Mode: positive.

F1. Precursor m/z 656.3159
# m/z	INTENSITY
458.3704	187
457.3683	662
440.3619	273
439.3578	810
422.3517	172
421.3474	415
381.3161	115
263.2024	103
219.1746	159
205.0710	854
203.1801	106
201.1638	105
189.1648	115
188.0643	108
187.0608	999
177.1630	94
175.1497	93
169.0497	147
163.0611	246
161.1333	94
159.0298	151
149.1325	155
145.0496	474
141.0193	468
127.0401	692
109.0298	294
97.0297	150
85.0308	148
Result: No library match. No formula scored well. Fragments with one fitting formula: 161.1333 C12H17+, 149.1325 C11H17+, 141.0193 C6H5O4+, 127.0401 C6H7O3+, 109.0298 C6H5O2+, 97.0297 C5H5O2+. Observed at 273 s.

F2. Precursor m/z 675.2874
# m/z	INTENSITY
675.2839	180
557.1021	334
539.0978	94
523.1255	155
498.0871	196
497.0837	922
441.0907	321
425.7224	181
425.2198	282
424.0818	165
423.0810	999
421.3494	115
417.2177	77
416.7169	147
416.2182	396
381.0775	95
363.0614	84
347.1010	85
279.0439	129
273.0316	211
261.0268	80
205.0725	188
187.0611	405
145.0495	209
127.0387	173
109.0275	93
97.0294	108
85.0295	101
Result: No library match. No formula scored well. Fragments with one fitting formula: 97.0294 C5H5O2+, 85.0295 C4H5O2+. Observed at 273 s.

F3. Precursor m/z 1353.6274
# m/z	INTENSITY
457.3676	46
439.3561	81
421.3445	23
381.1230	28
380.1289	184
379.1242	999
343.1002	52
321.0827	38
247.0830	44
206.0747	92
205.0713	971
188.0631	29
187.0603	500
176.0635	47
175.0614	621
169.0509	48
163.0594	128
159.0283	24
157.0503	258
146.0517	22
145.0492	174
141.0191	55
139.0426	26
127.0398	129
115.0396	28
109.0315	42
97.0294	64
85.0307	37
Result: Best ion formula, uncertain: C63H101O31+. A better scan would help confirm this. Confidence 0.64. Observed at 280 s.
Peak assignments: 97.0294 = C5H5O2+; 127.0398 = C6H7O3+; 141.0191 = C6H5O4+; 157.0503 = C7H9O4+; 169.0509 = C8H9O4+; 175.0614 = C7H11O5+; 187.0603 = C8H11O5+; 205.0713 = C8H13O6+; 247.0830 = C10H15O7+; 379.1242 = C15H23O11+; 457.3676 = C30H49O3+

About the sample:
Source given for the study: food metagenome
Mass spectrometer: maXis
Run details: extract: ethanol-water (9:1); setting: liquid; food category: beverage_nonalcoholic; method: C18 reverse phase UHPLC, ESI positive, Bruker maXis impact HD; material: beverage
Study: GFOP - Food - Beverage - Data set 1
Tags: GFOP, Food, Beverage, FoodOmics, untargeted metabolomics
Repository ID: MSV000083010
